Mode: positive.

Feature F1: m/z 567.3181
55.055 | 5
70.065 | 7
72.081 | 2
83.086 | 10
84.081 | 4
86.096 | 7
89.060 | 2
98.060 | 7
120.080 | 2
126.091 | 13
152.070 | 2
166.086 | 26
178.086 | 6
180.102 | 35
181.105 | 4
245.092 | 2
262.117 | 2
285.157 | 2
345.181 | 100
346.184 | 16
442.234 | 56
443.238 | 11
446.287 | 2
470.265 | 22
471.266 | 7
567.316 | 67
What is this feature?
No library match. No formula scored well. Small ions: 86.096 C5H12N+, 83.086 C6H11+, 70.065 C4H8N+. Observed at 3.0 min.

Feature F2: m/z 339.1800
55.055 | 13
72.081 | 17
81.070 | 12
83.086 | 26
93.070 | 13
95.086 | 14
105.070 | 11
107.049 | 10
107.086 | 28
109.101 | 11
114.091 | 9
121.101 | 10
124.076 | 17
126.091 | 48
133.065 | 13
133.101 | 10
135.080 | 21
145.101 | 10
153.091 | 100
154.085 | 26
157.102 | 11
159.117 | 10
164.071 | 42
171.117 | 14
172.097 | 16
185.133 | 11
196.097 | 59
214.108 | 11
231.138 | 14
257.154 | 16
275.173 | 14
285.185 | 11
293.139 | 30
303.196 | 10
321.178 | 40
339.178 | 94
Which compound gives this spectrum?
Tentative composition C18H27O6+. This ion alone may not settle the call. Confidence 0.54. Observed at 3.0 min.
Assigned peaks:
  55.055 = C4H7+
  81.070 = C6H9+
  83.086 = C6H11+
  93.070 = C7H9+
  95.086 = C7H11+
  105.070 = C8H9+
  107.049 = C7H7O+
  107.086 = C8H11+
  109.101 = C8H13+
  133.065 = C9H9O+
  133.101 = C10H13+
  135.080 = C9H11O+
  145.101 = C11H13+
  153.091 = C9H13O2+
  157.102 = C12H13+
  159.117 = C12H15+
  171.117 = C13H15+
  185.133 = C14H17+
  231.138 = C15H19O2+
  257.154 = C17H21O2+
  293.139 = C16H21O5+
  339.178 = precursor

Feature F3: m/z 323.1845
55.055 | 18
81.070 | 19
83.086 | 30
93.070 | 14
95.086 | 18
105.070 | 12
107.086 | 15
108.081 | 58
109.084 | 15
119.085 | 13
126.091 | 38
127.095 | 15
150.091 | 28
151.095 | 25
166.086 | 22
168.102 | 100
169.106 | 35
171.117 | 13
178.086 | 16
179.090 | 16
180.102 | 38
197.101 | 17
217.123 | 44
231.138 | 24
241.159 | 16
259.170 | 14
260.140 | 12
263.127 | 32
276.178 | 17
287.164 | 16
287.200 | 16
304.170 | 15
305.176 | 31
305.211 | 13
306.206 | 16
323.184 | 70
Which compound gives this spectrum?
Tentative composition C18H27O5+. Observed at 3.1 min.

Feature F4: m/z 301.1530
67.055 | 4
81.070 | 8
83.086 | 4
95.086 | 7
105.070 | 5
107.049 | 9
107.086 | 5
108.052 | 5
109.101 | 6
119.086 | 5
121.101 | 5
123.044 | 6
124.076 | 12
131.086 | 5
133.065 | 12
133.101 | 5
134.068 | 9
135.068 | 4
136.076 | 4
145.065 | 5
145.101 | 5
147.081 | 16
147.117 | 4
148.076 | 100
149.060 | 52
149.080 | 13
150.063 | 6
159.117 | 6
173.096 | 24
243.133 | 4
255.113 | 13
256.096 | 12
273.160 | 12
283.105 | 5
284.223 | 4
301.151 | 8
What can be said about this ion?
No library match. Tentative formulas, best first: C17H21N2O3+ 0.20. Neutral losses: C2H7N to 256.096, C2H6O to 255.113. Small ions: 159.117 C12H15+, 145.101 C11H13+, 131.086 C10H11+, 119.086 C9H11+, 109.101 C8H13+, 95.086 C7H11+, 81.070 C6H9+. Observed at 3.1 min.

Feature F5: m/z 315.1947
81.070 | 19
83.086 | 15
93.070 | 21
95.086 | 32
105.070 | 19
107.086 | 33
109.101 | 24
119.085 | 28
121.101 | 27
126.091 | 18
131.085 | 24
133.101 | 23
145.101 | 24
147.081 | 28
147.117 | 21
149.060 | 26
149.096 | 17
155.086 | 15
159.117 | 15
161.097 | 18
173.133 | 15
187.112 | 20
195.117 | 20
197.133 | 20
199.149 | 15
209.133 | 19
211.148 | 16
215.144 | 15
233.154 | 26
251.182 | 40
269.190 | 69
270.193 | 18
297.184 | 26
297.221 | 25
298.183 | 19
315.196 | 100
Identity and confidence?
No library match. No formula scored well. Neutral losses: H2O to 297.184, CH2O2 to 269.190. Small ions: 173.133 C13H17+, 159.117 C12H15+, 155.086 C12H11+, 147.117 C11H15+, 145.101 C11H13+, 133.101 C10H13+, 131.085 C10H11+, 119.085 C9H11+, 109.101 C8H13+, 107.086 C8H11+, 105.070 C8H9+, 95.086 C7H11+, 93.070 C7H9+, 83.086 C6H11+, 81.070 C6H9+. Observed at 3.1 min.

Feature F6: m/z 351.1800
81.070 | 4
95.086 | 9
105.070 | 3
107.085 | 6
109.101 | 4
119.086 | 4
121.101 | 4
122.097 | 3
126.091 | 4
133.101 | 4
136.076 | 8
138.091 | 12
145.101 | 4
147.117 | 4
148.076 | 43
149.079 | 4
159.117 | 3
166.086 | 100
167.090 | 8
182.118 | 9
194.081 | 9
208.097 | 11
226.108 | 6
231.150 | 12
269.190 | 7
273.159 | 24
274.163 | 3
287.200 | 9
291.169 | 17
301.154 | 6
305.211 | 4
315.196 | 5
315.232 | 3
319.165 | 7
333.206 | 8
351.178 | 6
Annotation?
Tentative composition C19H27O6+. This spectrum alone may not be enough to confirm it. Some main peaks are unassigned, so the spectrum may be mixed. Observed at 3.2 min.

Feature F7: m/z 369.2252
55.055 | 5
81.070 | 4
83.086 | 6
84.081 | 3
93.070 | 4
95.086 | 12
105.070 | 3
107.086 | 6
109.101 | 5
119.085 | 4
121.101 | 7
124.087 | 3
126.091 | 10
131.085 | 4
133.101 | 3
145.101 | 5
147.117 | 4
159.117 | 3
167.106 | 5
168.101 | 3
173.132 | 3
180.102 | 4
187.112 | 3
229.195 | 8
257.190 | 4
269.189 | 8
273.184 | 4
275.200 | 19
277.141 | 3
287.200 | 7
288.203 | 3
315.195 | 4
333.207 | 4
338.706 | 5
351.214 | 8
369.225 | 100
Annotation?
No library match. No formula scored well. Neutral losses: H2O to 351.214, 3 H2O to 315.195. Small ions: 173.132 C13H17+, 159.117 C12H15+, 147.117 C11H15+, 145.101 C11H13+, 133.101 C10H13+, 131.085 C10H11+, 119.085 C9H11+, 109.101 C8H13+, 107.086 C8H11+, 105.070 C8H9+, 95.086 C7H11+, 93.070 C7H9+, 84.081 C5H10N+, 83.086 C6H11+, 81.070 C6H9+, 55.055 C4H7+. Observed at 3.2 min.

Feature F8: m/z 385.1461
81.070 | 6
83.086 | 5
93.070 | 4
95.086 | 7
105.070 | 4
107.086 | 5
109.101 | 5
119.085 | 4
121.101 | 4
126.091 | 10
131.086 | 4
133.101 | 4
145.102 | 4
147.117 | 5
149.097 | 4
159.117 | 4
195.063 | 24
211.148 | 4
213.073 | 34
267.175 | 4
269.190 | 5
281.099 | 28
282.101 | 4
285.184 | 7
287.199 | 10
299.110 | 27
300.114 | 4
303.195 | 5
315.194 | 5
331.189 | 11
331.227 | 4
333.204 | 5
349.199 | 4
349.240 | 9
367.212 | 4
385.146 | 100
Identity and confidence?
Tentative composition C16H26NaO9+. Confidence 0.84. Observed at 3.2 min.
Assigned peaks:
  81.070 = C6H9+
  83.086 = C6H11+
  93.070 = C7H9+
  95.086 = C7H11+
  105.070 = C8H9+
  107.086 = C8H11+
  109.101 = C8H13+
  119.085 = C9H11+
  131.086 = C10H11+
  133.101 = C10H13+
  145.102 = C11H13+
  147.117 = C11H15+
  149.097 = C10H13O+
  159.117 = C12H15+
  195.063 = C8H12NaO4+
  213.073 = C8H14NaO5+
  281.099 = C12H18NaO6+
  299.110 = C12H20NaO7+
  385.146 = precursor

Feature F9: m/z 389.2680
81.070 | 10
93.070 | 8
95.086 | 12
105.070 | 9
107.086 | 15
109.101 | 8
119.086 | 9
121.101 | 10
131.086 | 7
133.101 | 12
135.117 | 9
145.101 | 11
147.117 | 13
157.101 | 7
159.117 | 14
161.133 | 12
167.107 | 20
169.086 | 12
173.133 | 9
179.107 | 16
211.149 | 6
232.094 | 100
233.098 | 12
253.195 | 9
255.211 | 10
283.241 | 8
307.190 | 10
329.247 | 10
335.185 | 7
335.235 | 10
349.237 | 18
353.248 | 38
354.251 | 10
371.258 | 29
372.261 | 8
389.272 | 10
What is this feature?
Tentative composition C24H37O4+. Confidence 0.89. Observed at 3.2 min.
Candidates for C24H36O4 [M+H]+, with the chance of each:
  0.05 3,6-Diketocholanic acid, CC(CCC(=O)O)C1CCC2C3CC(=O)C4CC(=O)CCC4(C)C3CCC12C
  0.04 3,7-Diketocholanic acid, CC(CCC(=O)O)C1CCC2C3C(=O)CC4CC(=O)CCC4(C)C3CCC12C
  0.04 3,12-Diketocholanic acid, CC(CCC(=O)O)C1CCC2C3CCC4CC(=O)CCC4(C)C3CC(=O)C12C
  0.87 not listed
Assigned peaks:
  81.070 = C6H9+
  93.070 = C7H9+
  95.086 = C7H11+
  105.070 = C8H9+
  107.086 = C8H11+
  109.101 = C8H13+
  119.086 = C9H11+
  131.086 = C10H11+
  133.101 = C10H13+
  135.117 = C10H15+
  145.101 = C11H13+
  147.117 = C11H15+
  157.101 = C12H13+
  159.117 = C12H15+
  161.133 = C12H17+
  167.107 = C10H15O2+
  169.086 = C9H13O3+
  173.133 = C13H17+
  179.107 = C11H15O2+
  211.149 = C16H19+
  253.195 = C19H25+
  255.211 = C19H27+
  283.241 = C21H31+
  307.190 = C18H27O4+
  329.247 = C22H33O2+
  335.235 = C24H31O+
  349.237 = C21H33O4+
  353.248 = C24H33O2+
  371.258 = C24H35O3+
  389.272 = precursor

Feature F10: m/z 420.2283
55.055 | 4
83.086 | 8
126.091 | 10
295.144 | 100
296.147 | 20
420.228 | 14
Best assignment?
C25H30N3O3+; most likely C25H29N3O3 as [M+H]+. No structure assigned. Confidence 0.70. Observed at 3.2 min.
Assigned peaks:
  83.086 = C6H11+
  126.091 = C7H12NO+
  295.144 = C18H19N2O2+
  420.228 = precursor

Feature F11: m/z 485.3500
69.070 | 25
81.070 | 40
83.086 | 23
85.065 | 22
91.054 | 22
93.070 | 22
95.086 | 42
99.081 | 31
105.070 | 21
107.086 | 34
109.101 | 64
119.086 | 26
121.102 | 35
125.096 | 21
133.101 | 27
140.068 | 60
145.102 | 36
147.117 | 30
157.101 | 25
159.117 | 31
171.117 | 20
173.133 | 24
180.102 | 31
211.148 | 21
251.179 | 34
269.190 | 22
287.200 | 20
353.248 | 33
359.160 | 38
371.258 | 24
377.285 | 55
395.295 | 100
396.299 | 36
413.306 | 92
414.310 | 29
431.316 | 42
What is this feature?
Tentative composition C27H49O7+. Confidence 0.59. Observed at 3.2 min.
Assigned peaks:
  69.070 = C5H9+
  81.070 = C6H9+
  83.086 = C6H11+
  85.065 = C5H9O+
  91.054 = C7H7+
  93.070 = C7H9+
  95.086 = C7H11+
  99.081 = C6H11O+
  105.070 = C8H9+
  107.086 = C8H11+
  109.101 = C8H13+
  119.086 = C9H11+
  125.096 = C8H13O+
  133.101 = C10H13+
  145.102 = C11H13+
  147.117 = C11H15+
  157.101 = C12H13+
  159.117 = C12H15+
  171.117 = C13H15+
  173.133 = C13H17+
  211.148 = C16H19+
  251.179 = C19H23+
  353.248 = C24H33O2+
  371.258 = C24H35O3+
  395.295 = C27H39O2+
  413.306 = C27H41O3+
  431.316 = C27H43O4+

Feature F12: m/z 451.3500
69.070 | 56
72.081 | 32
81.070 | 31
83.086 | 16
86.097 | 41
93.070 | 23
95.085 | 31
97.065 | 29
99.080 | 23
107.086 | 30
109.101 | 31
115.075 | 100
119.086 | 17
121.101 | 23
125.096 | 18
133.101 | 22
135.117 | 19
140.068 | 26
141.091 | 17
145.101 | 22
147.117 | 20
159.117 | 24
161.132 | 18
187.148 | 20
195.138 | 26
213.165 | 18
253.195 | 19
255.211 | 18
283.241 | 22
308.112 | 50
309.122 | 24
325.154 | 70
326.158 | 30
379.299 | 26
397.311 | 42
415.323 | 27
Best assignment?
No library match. No formula scored well. Small ions: 161.132 C12H17+, 159.117 C12H15+, 147.117 C11H15+, 145.101 C11H13+, 135.117 C10H15+, 133.101 C10H13+, 119.086 C9H11+, 109.101 C8H13+, 107.086 C8H11+, 95.085 C7H11+, 93.070 C7H9+, 86.097 C5H12N+, 83.086 C6H11+, 81.070 C6H9+, 72.081 C4H10N+, 69.070 C5H9+. Observed at 3.2 min.

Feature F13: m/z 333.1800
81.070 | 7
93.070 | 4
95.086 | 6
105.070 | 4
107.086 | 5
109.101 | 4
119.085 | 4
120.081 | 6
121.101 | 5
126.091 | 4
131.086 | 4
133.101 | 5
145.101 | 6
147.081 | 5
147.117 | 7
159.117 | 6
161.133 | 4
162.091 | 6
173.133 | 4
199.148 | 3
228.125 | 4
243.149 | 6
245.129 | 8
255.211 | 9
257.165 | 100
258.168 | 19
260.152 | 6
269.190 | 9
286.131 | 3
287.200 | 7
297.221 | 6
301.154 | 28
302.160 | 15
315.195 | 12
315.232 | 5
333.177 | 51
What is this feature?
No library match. Tentative formulas, best first: C18H25N2O4+ 0.19. Neutral losses: CH4O to 301.154. Small ions: 159.117 C12H15+, 147.117 C11H15+, 145.101 C11H13+, 133.101 C10H13+, 120.081 C8H10N+, 107.086 C8H11+, 95.086 C7H11+, 81.070 C6H9+. Observed at 3.3 min.

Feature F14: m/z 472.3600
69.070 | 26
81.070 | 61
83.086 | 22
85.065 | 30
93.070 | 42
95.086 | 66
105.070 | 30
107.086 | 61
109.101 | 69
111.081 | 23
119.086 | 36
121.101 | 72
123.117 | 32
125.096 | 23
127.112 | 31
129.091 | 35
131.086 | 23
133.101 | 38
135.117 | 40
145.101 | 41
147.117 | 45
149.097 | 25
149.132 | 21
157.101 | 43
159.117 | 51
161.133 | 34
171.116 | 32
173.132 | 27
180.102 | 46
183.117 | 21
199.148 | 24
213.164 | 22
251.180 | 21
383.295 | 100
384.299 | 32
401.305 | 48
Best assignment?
Tentative composition C26H50NO6+. Confidence 0.68. Observed at 3.3 min.
Assigned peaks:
  69.070 = C5H9+
  81.070 = C6H9+
  83.086 = C6H11+
  85.065 = C5H9O+
  93.070 = C7H9+
  95.086 = C7H11+
  105.070 = C8H9+
  107.086 = C8H11+
  109.101 = C8H13+
  111.081 = C7H11O+
  119.086 = C9H11+
  123.117 = C9H15+
  125.096 = C8H13O+
  127.112 = C8H15O+
  129.091 = C7H13O2+
  131.086 = C10H11+
  133.101 = C10H13+
  135.117 = C10H15+
  145.101 = C11H13+
  147.117 = C11H15+
  149.097 = C10H13O+
  149.132 = C11H17+
  157.101 = C12H13+
  159.117 = C12H15+
  161.133 = C12H17+
  171.116 = C13H15+
  173.132 = C13H17+
  180.102 = C10H14NO2+
  183.117 = C14H15+
  199.148 = C15H19+
  213.164 = C16H21+
  251.180 = C19H23+
  383.295 = C26H39O2+
  401.305 = C26H41O3+

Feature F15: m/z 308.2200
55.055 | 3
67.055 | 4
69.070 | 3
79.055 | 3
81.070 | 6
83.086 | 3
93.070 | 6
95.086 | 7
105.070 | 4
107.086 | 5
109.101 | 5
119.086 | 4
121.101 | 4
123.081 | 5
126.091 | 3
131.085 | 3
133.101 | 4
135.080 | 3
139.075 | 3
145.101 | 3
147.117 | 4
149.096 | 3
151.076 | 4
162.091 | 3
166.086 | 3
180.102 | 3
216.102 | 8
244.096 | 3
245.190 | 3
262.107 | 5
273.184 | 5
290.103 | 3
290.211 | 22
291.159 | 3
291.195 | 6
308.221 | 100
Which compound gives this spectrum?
Tentative composition C18H30NO3+. Confidence 0.79. Observed at 3.4 min.
Assigned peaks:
  55.055 = C4H7+
  67.055 = C5H7+
  69.070 = C5H9+
  79.055 = C6H7+
  81.070 = C6H9+
  83.086 = C6H11+
  93.070 = C7H9+
  95.086 = C7H11+
  105.070 = C8H9+
  107.086 = C8H11+
  109.101 = C8H13+
  119.086 = C9H11+
  123.081 = C8H11O+
  126.091 = C7H12NO+
  131.085 = C10H11+
  133.101 = C10H13+
  135.080 = C9H11O+
  139.075 = C8H11O2+
  145.101 = C11H13+
  147.117 = C11H15+
  149.096 = C10H13O+
  151.076 = C9H11O2+
  162.091 = C10H12NO+
  166.086 = C9H12NO2+
  180.102 = C10H14NO2+
  245.190 = C17H25O+
  273.184 = C18H25O2+
  290.211 = C18H28NO2+
  291.195 = C18H27O3+
  308.221 = precursor

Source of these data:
Sample origin: Rattus norvegicus
Acquired on: Q Exactive
Study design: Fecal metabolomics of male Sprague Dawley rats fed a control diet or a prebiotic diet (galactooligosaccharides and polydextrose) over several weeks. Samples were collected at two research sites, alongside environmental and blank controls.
Material: feces
Title: ONR RatStudy
